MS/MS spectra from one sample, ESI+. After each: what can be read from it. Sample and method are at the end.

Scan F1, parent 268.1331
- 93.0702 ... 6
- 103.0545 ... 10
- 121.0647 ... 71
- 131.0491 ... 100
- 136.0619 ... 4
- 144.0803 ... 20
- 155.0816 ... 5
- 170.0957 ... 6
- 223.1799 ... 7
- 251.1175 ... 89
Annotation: [M+H]+ of C17H17NO2; best candidate, uncertain: N-trans-cinnamoyltyramine, O=C(C=Cc1ccccc1)NCCc1ccc(O)cc1. Likely class: Cinnamic acids and derivatives. RT = 205 s.
Structure candidates for C17H17NO2 [M+H]+, most likely first: N-trans-cinnamoyltyramine, O=C(C=Cc1ccccc1)NCCc1ccc(O)cc1: 0.68; not listed: 0.32

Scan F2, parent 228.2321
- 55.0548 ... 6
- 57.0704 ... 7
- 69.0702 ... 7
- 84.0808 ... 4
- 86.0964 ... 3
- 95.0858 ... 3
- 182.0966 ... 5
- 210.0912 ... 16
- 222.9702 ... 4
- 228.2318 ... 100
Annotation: Composition C14H30NO+; not identified further. RT = 211 s.
Structure candidates for C14H29NO [M+H]+, most likely first: Tetradecanamide, CCCCCCCCCCCCCC(N)=O: 0.15; not listed: 0.85

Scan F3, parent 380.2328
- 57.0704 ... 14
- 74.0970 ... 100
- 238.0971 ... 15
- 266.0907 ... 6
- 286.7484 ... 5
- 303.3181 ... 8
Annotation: Fragments with one fitting formula: 74.0970 C4H12N+. Candidate ion formulas, none certain: C23H30N3O2+ (55% of fragment height). If right, neutral C23H29N3O2, [M+H]+. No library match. RT = 213 s

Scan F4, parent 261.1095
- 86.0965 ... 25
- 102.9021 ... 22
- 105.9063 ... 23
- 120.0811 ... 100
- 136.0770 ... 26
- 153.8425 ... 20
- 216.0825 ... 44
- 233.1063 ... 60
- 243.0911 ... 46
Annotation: Fragments with one fitting formula: 120.0811 C8H10N+, 86.0965 C5H12N+. No formula scored well. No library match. RT = 214 s

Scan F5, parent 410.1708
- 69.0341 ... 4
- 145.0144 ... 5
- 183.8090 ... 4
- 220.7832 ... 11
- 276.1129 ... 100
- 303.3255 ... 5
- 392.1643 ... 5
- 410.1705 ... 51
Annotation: Tentative composition C22H24N3O5+. RT = 216 s.
Structure candidates for C22H23N3O5 [M+H]+, most likely first: CCOc1cc(-c2nc(C)c(C(C)=O)n2O)ccc1OCC(=O)Nc1ccccc1: 0.27; not listed: 0.73

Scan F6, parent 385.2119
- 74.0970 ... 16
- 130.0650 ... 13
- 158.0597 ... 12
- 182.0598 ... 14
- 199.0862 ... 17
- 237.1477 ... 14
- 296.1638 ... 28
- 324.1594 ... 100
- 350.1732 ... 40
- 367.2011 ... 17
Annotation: Neutral losses: H2O to 367.2011. Tentative composition C22H29N2O4+. RT = 216 s

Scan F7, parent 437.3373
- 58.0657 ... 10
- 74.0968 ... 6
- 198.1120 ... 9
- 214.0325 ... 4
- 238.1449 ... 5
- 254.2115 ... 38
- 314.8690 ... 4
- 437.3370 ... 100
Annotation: Tentative composition C25H45N2O4+. RT = 216 s.
Structure candidates for C25H44N2O4 [M+H]+, most likely first: CC1(C)CC2(CC(C)(C)N1)OC1(CCCCCCCCCCC1)N(CCC(=O)O)C2=O: 0.17; not listed: 0.83

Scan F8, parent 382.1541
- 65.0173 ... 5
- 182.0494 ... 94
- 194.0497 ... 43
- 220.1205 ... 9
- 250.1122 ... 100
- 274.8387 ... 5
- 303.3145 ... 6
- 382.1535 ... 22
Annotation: Neutral losses: C5H8O4 to 250.1122. Likely CSc1nc(NCC=C(C)C)c2ncn(C3OC(CO)C(O)C3O)c2n1 (C16H23N5O4S, [M+H]+). Likely class: Purine nucleosides. RT = 218 s.
Structure candidates for C16H23N5O4S [M+H]+, most likely first: CSc1nc(NCC=C(C)C)c2ncn(C3OC(CO)C(O)C3O)c2n1: 0.77; not listed: 0.23

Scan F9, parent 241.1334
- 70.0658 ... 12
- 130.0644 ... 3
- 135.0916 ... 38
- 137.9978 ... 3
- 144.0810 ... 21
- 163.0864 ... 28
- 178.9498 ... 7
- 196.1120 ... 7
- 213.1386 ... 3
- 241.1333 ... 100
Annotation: Neutral losses: CH3NO to 196.1120, C6H6 to 163.0864. [M+H]+ of C15H16N2O; best candidate, uncertain: proline 2-naphthylamide, O=C(Nc1ccc2ccccc2c1)C1CCCN1. RT = 222 s.
Structure candidates for C15H16N2O [M+H]+, most likely first: proline 2-naphthylamide, O=C(Nc1ccc2ccccc2c1)C1CCCN1: 0.53; not listed: 0.47

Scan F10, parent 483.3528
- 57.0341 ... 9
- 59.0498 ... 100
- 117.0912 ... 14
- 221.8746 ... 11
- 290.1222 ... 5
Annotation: [M+H]+ of C24H50O9; probably PPG (8), CC(O)COC(C)COC(C)COC(C)COC(C)COC(C)COC(C)COC(C)CO or a near isomer. Likely class: Organooxygen compounds. RT = 223 s.
Structure candidates for C24H50O9 [M+H]+, most likely first: PPG (8), CC(O)COC(C)COC(C)COC(C)COC(C)COC(C)COC(C)COC(C)CO: 0.44; CC(O)COC(C)COC(C)COC(C)COCC(C)OCC(C)OCC(C)OCC(C)O: 0.04; CC(O)COCC(C)OC(C)(C)OC(C)COCC(C)OC(C)(C)OC(C)COCC(C)O: 0.03; not listed: 0.49

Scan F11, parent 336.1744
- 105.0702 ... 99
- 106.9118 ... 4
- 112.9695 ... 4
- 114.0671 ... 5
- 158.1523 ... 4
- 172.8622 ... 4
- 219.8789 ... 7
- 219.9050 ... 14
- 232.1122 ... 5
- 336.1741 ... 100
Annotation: Fragments with one fitting formula: 105.0702 C8H9+. Candidate ion formulas, none certain: C25H22N+ (42% of fragment height). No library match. RT = 228 s

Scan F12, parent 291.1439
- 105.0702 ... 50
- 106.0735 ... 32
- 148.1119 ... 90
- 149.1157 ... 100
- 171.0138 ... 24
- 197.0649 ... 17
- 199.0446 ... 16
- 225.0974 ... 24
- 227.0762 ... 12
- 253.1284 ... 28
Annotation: Fragments with one fitting formula: 148.1119 C10H14N+. No formula scored well. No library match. RT = 228 s

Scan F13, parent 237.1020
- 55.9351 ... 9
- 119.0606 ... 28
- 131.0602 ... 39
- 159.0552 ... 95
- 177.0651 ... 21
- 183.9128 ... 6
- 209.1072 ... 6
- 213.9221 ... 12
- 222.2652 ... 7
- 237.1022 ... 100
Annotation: Neutral losses: C6H6 to 159.0552. Likely formula C15H12N2O ([M+H]+, ion C15H13N2O+). RT = 230 s

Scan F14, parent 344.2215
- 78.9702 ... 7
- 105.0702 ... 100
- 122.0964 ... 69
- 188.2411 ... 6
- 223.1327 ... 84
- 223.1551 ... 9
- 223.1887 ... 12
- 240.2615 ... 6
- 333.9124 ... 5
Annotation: Likely formula C21H29NO3 ([M+H]+, ion C21H30NO3+). RT = 234 s

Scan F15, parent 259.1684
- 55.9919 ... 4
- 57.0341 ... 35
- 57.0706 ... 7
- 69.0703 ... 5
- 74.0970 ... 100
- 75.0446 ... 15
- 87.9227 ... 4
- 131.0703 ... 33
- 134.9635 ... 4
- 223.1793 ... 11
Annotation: Fragments with one fitting formula: 69.0703 C5H9+. No formula scored well. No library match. RT = 236 s

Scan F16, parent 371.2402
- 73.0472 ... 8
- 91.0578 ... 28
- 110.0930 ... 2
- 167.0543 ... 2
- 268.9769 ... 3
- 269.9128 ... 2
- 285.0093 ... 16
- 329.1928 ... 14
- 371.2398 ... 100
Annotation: Probably not a sample metabolite as such: calcium adduct ion, CaC18H39N2OS+. RT = 237 s

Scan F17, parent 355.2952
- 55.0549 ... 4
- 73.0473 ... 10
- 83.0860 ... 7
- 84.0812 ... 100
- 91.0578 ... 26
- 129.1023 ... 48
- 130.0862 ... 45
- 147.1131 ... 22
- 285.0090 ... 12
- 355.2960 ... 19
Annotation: Tentatively the lipid FA 14:1 amide of lysine (C20H38N2O3, [M+H]+). RT = 238 s

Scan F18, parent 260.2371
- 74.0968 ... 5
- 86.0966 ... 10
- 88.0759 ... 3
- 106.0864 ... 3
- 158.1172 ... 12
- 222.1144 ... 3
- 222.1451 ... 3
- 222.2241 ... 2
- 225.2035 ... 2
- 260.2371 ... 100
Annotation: Fragments with one fitting formula: 86.0966 C5H12N+, 74.0968 C4H12N+. No formula scored well. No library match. RT = 244 s

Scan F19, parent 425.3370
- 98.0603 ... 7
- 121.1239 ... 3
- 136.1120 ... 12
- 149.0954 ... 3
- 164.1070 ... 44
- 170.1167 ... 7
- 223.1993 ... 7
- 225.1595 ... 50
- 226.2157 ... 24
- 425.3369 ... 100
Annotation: Tentative composition C24H45N2O4+. RT = 245 s

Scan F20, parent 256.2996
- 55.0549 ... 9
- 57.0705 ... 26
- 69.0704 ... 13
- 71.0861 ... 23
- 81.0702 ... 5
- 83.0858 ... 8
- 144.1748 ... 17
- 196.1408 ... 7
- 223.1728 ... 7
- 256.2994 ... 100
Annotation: Composition C17H38N+; not identified further. This scan alone may not settle the call. RT = 249 s

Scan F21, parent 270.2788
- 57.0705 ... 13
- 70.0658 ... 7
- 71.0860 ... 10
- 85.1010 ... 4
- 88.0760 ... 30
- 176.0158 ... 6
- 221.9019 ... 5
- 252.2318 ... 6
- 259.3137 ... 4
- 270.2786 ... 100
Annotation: [M+H]+ of C17H35NO; a weak lead is 4-tridecylmorpholine, CCCCCCCCCCCCCN1CCOCC1 or something close to it. RT = 249 s.
Structure candidates for C17H35NO [M+H]+, most likely first: 4-tridecylmorpholine, CCCCCCCCCCCCCN1CCOCC1: 0.65; 4-(11-methyldodecyl)morpholine, CC(C)CCCCCCCCCCN1CCOCC1: 0.03; not listed: 0.32

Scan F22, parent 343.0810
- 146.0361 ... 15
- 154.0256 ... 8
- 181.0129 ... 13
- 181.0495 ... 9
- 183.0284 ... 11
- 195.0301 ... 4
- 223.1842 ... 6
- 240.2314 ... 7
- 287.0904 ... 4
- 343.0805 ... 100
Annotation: No formula scored well. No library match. RT = 260 s

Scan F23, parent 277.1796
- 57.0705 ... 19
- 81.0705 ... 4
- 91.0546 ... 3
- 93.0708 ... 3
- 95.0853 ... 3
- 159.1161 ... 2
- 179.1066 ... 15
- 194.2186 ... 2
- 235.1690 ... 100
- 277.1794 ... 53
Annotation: Neutral losses: C2H2O to 235.1690. [M+H]+ of C17H24O3; a weak lead is (2,6-ditert-butyl-4-formylphenyl) acetate, CC(=O)Oc1c(C(C)(C)C)cc(C=O)cc1C(C)(C)C or something close to it. RT = 268 s.
Structure candidates for C17H24O3 [M+H]+, most likely first: (2,6-ditert-butyl-4-formylphenyl) acetate, CC(=O)Oc1c(C(C)(C)C)cc(C=O)cc1C(C)(C)C: 0.38; (2,4-ditert-butyl-6-formylphenyl) acetate, CC(=O)Oc1c(C=O)cc(C(C)(C)C)cc1C(C)(C)C: 0.05; (3,6-ditert-butyl-2-formylphenyl) acetate, CC(=O)Oc1c(C(C)(C)C)ccc(C(C)(C)C)c1C=O: 0.03; CC(=O)OC=C1C=C(C(C)(C)C)C(=O)C(C(C)(C)C)=C1: 0.03; not listed: 0.51

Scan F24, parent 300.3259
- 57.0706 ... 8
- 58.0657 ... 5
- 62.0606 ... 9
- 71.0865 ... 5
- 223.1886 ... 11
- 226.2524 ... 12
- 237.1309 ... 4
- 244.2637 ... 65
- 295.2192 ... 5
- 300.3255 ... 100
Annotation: Neutral losses: C4H8 to 244.2637. Likely formula C19H41NO ([M+H]+, ion C19H42NO+). RT = 274 s

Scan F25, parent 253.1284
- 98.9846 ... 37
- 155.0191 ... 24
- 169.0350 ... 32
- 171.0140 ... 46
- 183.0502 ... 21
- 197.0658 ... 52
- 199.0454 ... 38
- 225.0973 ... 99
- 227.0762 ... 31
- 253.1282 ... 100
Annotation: Neutral losses: C2H4 to 225.0973, C4H8 to 197.0658. No formula scored well. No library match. RT = 278 s

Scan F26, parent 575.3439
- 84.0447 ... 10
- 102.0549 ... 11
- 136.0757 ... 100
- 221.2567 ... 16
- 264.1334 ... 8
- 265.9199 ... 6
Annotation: Fragments with one fitting formula: 136.0757 C8H10NO+, 102.0549 C4H8NO2+, 84.0447 C4H6NO+. No formula scored well. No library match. RT = 281 s

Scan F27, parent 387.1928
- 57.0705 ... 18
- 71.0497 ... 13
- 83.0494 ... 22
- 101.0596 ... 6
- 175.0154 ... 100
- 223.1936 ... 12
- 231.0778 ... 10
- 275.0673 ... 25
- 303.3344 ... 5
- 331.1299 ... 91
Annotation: Neutral losses: C4H8 to 331.1299. Tentative composition C21H27N2O5+. RT = 289 s

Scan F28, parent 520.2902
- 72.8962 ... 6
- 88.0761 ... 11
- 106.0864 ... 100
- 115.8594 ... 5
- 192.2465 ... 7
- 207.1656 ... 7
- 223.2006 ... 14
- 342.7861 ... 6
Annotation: Fragments with one fitting formula: 106.0864 C4H12NO2+, 88.0761 C4H10NO+. Candidate ion formulas, none certain: C28H42NO8+ (45% of fragment height). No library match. RT = 294 s

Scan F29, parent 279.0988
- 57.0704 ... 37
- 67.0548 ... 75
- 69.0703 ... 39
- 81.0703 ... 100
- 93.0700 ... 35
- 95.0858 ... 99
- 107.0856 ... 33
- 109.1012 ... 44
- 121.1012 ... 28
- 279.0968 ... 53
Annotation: Fragments with one fitting formula: 121.1012 C9H13+, 109.1012 C8H13+, 107.0856 C8H11+, 95.0858 C7H11+, 93.0700 C7H9+, 81.0703 C6H9+, 69.0703 C5H9+, 57.0704 C4H9+. No formula scored well. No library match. RT = 298 s

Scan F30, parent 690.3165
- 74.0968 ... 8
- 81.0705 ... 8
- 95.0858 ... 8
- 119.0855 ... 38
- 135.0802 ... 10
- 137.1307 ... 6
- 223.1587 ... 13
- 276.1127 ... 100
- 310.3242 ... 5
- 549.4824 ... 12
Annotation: Fragments with one fitting formula: 135.0802 C9H11O+, 119.0855 C9H11+, 95.0858 C7H11+, 74.0968 C4H12N+. Candidate ion formulas, none certain: C41H44N3O7+ (63% of fragment height). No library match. RT = 299 s

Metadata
Organism or sample type: Pseudomonas donghuensis
MS platform: Q Exactive HF
Study design: Non-targeted metabolomics compares Pseudomonas donghuensis SVBP6 wild type with a mutant strain, sampled at different growth phases, to find a fungistatic metabolite. Medium-only controls and blanks are included.
Sample: strain: SVBP6
Title: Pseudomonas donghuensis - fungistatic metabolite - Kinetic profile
